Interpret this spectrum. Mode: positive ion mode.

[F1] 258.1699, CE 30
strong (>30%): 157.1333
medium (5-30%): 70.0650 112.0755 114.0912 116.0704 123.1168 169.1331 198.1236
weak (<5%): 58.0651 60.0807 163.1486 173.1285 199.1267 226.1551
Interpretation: Tentative composition C13H24NO4+. The call may need more than this one scan. The spectrum may be mixed. Elutes at 0.7 min.

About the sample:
Source: Caenorhabditis elegans
MS platform: Thermo Orbitrap ID-X Tribrid
Medium: NGM plates with OP50, 51 mM NaCl
Genotype: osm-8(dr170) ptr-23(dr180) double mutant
Time: day 1 adult
Material: whole worms (day 1 adults)
Method: positive mode lipidomics, C18
This injection: sample source: C.Elegans tissue
Data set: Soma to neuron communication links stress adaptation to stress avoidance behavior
